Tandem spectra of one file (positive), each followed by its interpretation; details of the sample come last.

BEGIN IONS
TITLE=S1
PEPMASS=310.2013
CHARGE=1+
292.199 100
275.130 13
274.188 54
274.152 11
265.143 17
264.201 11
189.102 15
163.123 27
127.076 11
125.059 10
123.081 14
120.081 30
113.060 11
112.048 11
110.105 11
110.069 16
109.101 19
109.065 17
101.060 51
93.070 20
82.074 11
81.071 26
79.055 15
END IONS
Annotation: C17H28NO4+; most likely C17H27NO4 as [M+H]+. No structure assigned. Elutes at 3.6 min.

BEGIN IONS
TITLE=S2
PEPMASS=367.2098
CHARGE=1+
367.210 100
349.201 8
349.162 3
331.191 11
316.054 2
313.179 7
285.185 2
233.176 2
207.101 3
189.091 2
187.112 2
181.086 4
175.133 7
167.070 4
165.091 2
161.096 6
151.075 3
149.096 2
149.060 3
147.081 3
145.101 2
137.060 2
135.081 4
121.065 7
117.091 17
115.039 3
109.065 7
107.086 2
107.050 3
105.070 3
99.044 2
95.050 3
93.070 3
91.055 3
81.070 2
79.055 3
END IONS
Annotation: Ion formula probably C20H31O6+. This spectrum alone may not be enough to confirm it. Elutes at 3.6 min.
Fragment ions: 367.210 precursor; 349.201 C20H29O5+ loss of H2O; 331.191 C20H27O4+ loss of 2 H2O; 313.179 C20H25O3+ loss of 3 H2O; 285.185 C19H25O2+ loss of CH6O4; 233.176 C12H25O4+ loss of C8H6O2; 207.101 C12H15O3+ loss of C8H16O3; 189.091 C12H13O2+ loss of C8H18O4; 187.112 C13H15O+ loss of C7H16O5; 181.086 C10H13O3+ loss of C10H18O3; 175.133 C9H19O3+ loss of C11H12O3; 167.070 C9H11O3+; 165.091 C10H13O2+; 161.096 C11H13O+; 151.075 C9H11O2+; 149.096 C10H13O+; 149.060 C9H9O2+; 147.081 C10H11O+; 145.101 C11H13+; 137.060 C8H9O2+; 135.081 C9H11O+; 121.065 C8H9O+; 117.091 C6H13O2+; 115.039 C5H7O3+; 109.065 C7H9O+; 107.086 C8H11+; 107.050 C7H7O+; 105.070 C8H9+; 99.044 C5H7O2+; 95.050 C6H7O+; 93.070 C7H9+; 91.055 C7H7+; 81.070 C6H9+; 79.055 C6H7+

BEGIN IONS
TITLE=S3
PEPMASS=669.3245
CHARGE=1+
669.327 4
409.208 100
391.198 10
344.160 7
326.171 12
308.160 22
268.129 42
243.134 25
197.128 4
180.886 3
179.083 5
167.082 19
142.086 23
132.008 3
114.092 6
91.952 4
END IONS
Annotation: By mass alone: 167.082 C8H11N2O2+, 142.086 C7H12NO2+, 114.092 C6H12NO+. No confident formula. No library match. Elutes at 3.6 min.

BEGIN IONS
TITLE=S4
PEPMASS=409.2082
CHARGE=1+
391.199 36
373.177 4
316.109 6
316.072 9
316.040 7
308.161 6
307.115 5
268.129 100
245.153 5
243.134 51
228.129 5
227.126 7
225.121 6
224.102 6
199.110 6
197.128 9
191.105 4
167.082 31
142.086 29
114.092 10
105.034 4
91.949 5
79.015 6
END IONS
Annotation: C19H29N4O6+; most likely C19H28N4O6 as [M+H]+. No structure assigned. Class: Carboxylic acids and derivatives. Elutes at 3.6 min.
Fragment ions: 391.199 C19H27N4O5+ loss of H2O; 308.161 C15H22N3O4+ loss of C4H7NO2; 268.129 C12H18N3O4+ loss of C7H11NO2; 245.153 C16H21O2+ loss of C3H8N4O4; 243.134 C11H19N2O4+ loss of C8H10N2O2; 224.102 C10H14N3O3+ loss of C9H15NO3; 197.128 C10H17N2O2+; 167.082 C8H11N2O2+; 142.086 C7H12NO2+; 114.092 C6H12NO+; 105.034 C7H5O+

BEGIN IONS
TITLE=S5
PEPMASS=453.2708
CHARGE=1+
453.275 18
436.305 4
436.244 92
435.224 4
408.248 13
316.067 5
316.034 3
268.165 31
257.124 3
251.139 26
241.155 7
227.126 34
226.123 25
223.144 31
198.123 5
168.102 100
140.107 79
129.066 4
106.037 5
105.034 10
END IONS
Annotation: Ion formula probably C22H37N4O6+. Elutes at 3.6 min.
Candidates, with the chance of each: COCC(=O)Nc1ccc2c(c1)OCC(C)N(C(C)=O)CC(C)C(OC)CN(C)C2=O as [M+NH4]+ 0.04; CC(C)CC(NC(=O)CNC(=O)C1CCCN1C(=O)C1CCCN1C(=O)C(C)C)C(=O)O as [M+H]+ (in silico) 0.04; COCC(=O)Nc1ccc2c(c1)C(=O)N(C)CC(OC)C(C)CN(C(C)=O)C(C)CO2 as [M+NH4]+ 0.03; something else 0.89
Fragment ions: 453.275 precursor; 436.244 C22H34N3O6+ loss of NH3; 408.248 C21H34N3O5+ loss of CH3NO; 268.165 C13H22N3O3+ loss of C9H15NO3; 251.139 C13H19N2O3+; 241.155 C12H21N2O3+; 227.126 C10H17N3O3+•; 226.123 C15H16NO+; 223.144 C12H19N2O2+; 198.123 C9H16N3O2+; 168.102 C9H14NO2+; 140.107 C8H14NO+; 105.034 C7H5O+

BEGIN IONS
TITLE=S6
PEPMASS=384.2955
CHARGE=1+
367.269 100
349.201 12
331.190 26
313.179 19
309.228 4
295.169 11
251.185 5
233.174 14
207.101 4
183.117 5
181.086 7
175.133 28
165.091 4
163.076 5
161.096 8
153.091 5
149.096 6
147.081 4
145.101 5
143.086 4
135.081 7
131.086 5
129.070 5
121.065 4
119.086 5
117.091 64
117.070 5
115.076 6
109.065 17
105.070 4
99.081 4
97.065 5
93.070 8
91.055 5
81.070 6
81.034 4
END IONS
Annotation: Ion formula probably C18H42NO7+. Elutes at 3.7 min.
Fragment ions: 367.269 C18H39O7+ loss of NH3; 309.228 C15H33O6+ loss of C3H9NO; 251.185 C12H27O5+ loss of C6H15NO2; 183.117 C14H15+; 181.086 C10H13O3+; 175.133 C9H19O3+; 165.091 C10H13O2+; 163.076 C10H11O2+; 161.096 C11H13O+; 153.091 C9H13O2+; 149.096 C10H13O+; 147.081 C10H11O+; 145.101 C11H13+; 143.086 C11H11+; 135.081 C9H11O+; 131.086 C10H11+; 129.070 C10H9+; 121.065 C8H9O+; 119.086 C9H11+; 117.091 C6H13O2+; 117.070 C9H9+; 115.076 C6H11O2+; 109.065 C7H9O+; 99.081 C6H11O+; 97.065 C6H9O+; 93.070 C7H9+; 91.055 C7H7+; 81.070 C6H9+; 81.034 C5H5O+

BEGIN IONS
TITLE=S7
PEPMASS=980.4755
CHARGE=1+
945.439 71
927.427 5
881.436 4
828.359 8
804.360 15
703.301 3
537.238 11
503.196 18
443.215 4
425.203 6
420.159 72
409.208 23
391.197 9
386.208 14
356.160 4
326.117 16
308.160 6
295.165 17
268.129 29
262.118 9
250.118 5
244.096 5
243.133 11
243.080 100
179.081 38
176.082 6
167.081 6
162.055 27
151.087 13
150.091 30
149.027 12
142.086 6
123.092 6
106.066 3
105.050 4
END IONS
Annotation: Precursor loses H2O + NH3 to 945.439. By mass alone: 151.087 C8H11N2O+, 150.091 C9H12NO+, 142.086 C7H12NO2+, 123.092 C7H11N2+. No confident formula. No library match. Elutes at 3.7 min.

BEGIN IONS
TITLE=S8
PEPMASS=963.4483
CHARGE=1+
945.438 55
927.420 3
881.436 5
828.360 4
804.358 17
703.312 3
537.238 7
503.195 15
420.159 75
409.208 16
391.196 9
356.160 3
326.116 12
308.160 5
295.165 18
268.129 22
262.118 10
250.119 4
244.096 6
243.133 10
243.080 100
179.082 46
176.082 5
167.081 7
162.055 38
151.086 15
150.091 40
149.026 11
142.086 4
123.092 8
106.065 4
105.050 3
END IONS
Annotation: Precursor loses H2O to 945.438. By mass alone: 150.091 C9H12NO+, 123.092 C7H11N2+. No confident formula. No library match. Elutes at 3.7 min.

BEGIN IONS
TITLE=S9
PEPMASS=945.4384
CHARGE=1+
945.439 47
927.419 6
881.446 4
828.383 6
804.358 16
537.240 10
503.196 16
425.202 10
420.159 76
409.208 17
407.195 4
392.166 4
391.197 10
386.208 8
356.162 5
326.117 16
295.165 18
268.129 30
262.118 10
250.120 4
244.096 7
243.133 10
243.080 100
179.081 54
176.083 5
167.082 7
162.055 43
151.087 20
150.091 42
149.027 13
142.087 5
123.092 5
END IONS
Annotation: By mass alone: 167.082 C8H11N2O2+, 151.087 C8H11N2O+, 150.091 C9H12NO+, 142.087 C7H12NO2+, 123.092 C7H11N2+. No confident formula. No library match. Elutes at 3.7 min.

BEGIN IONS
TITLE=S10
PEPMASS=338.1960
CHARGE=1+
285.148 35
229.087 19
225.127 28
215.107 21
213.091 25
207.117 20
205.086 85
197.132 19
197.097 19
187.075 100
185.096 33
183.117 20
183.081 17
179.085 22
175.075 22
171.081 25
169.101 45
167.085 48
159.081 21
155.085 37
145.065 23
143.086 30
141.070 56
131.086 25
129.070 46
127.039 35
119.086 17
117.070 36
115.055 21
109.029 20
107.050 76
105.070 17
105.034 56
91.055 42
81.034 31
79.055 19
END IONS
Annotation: C18H28NO5+; most likely C18H24O5 as [M+NH4]+. No structure assigned. Elutes at 3.7 min.
Fragment ions: 285.148 C18H21O3+ loss of 2 H2O + NH3; 225.127 C16H17O+ loss of C2H11NO4; 207.117 C16H15+ loss of C2H13NO5; 205.086 C12H13O3+ loss of C6H15NO2; 197.132 C15H17+ loss of C3H11NO5; 185.096 C13H13O+ loss of C5H15NO4; 183.117 C14H15+ loss of C4H13NO5; 183.081 C13H11O+ loss of C5H17NO4; 179.085 C14H11+ loss of C4H17NO5; 175.075 C11H11O2+ loss of C7H17NO3; 171.081 C12H11O+ loss of C6H17NO4; 169.101 C13H13+ loss of C5H15NO5; 167.085 C13H11+ loss of C5H17NO5; 159.081 C11H11O+ loss of C7H17NO4; 155.085 C12H11+ loss of C6H17NO5; 145.065 C10H9O+ loss of C8H19NO4; 143.086 C11H11+ loss of C7H17NO5; 141.070 C11H9+ loss of C7H19NO5; 131.086 C10H11+; 129.070 C10H9+; 127.039 C6H7O3+; 119.086 C9H11+; 117.070 C9H9+; 115.055 C9H7+; 109.029 C6H5O2+; 107.050 C7H7O+; 105.070 C8H9+; 105.034 C7H5O+; 91.055 C7H7+; 81.034 C5H5O+; 79.055 C6H7+

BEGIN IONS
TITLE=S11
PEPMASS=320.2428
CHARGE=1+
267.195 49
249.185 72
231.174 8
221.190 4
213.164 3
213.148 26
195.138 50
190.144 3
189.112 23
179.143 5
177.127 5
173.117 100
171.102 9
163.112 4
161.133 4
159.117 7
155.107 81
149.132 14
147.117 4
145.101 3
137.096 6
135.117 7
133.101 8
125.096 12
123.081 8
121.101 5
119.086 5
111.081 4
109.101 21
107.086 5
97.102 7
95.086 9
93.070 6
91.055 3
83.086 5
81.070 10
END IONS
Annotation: A weak lead: FA 16:1;O3, C16H30O5, [M+NH4]+. Elutes at 3.8 min.
Fragment ions: 267.195 C16H27O3+ loss of 2 H2O + NH3; 249.185 C16H25O2+ loss of H9NO3; 231.174 C16H23O+ loss of H11NO4; 189.112 C9H17O4+ loss of C7H17NO; 173.117 C9H17O3+ loss of C7H17NO2; 171.102 C9H15O3+ loss of C7H19NO2; 161.133 C12H17+ loss of C4H17NO5; 159.117 C12H15+ loss of C4H19NO5; 155.107 C9H15O2+ loss of C7H19NO3; 149.132 C11H17+ loss of C5H17NO5; 137.096 C9H13O+ loss of C7H21NO4; 135.117 C10H15+ loss of C6H19NO5; 133.101 C10H13+ loss of C6H21NO5; 125.096 C8H13O+ loss of C8H21NO4; 123.081 C8H11O+ loss of C8H23NO4; 121.101 C9H13+ loss of C7H21NO5; 119.086 C9H11+; 111.081 C7H11O+; 109.101 C8H13+; 107.086 C8H11+; 97.102 C7H13+; 95.086 C7H11+; 93.070 C7H9+; 83.086 C6H11+; 81.070 C6H9+

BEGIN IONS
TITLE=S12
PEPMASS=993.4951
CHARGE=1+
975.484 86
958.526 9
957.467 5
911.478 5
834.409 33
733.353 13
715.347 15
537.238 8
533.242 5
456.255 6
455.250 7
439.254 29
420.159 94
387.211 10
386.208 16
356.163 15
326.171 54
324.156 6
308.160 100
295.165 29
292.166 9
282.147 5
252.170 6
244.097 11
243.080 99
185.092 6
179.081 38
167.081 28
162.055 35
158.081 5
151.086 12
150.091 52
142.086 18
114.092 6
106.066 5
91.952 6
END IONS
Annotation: Precursor loses H2O to 975.484. By mass alone: 150.091 C9H12NO+, 142.086 C7H12NO2+, 114.092 C6H12NO+. No confident formula. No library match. Elutes at 3.8 min.

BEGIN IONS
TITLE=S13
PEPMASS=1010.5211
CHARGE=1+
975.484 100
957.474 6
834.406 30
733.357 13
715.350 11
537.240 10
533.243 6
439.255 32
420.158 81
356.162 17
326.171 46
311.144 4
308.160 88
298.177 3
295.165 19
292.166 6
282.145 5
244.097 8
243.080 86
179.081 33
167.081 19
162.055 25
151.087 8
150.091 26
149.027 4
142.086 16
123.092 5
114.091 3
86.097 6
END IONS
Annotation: Precursor loses H2O + NH3 to 975.484. By mass alone: 151.087 C8H11N2O+, 150.091 C9H12NO+, 142.086 C7H12NO2+, 86.097 C5H12N+. No confident formula. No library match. Elutes at 3.8 min.

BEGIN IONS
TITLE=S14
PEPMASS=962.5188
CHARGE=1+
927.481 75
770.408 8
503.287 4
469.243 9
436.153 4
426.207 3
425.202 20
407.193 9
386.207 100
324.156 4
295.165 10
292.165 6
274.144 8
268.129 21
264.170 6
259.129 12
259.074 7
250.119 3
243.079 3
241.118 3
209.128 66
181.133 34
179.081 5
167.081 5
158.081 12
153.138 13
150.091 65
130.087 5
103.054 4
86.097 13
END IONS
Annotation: Precursor loses H2O + NH3 to 927.481. By mass alone: 153.138 C9H17N2+, 150.091 C9H12NO+, 86.097 C5H12N+. No confident formula. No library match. Elutes at 3.9 min.

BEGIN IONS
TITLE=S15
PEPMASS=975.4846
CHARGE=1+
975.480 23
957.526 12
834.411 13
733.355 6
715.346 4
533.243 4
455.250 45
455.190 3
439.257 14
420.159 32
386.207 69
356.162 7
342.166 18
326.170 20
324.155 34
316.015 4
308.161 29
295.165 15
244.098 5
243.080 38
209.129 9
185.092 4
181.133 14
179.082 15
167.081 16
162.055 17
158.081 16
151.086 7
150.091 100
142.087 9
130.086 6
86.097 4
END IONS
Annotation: By mass alone: 158.081 C7H12NO3+, 150.091 C9H12NO+, 142.087 C7H12NO2+, 130.086 C6H12NO2+. No confident formula. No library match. Elutes at 3.9 min.

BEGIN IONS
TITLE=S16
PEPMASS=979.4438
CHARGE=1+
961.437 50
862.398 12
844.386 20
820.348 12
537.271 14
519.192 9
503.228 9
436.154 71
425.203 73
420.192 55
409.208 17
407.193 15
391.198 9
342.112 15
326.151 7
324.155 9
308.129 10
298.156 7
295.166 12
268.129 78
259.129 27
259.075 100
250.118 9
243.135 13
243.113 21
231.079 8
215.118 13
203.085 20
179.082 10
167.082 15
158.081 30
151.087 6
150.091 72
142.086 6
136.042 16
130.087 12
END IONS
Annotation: Precursor loses H2O to 961.437. By mass alone: 167.082 C8H11N2O2+, 158.081 C7H12NO3+, 151.087 C8H11N2O+, 150.091 C9H12NO+, 142.086 C7H12NO2+, 130.087 C6H12NO2+. No confident formula. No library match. Elutes at 3.9 min.

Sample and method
Organism: Rivularia
MS platform: Q Exactive
Method: metabolomics LC-MS/MS, positive mode, Q Exactive
Dataset: Native Metabolomics Protease Inhibitor Screening of Cyanobacteria Extracts
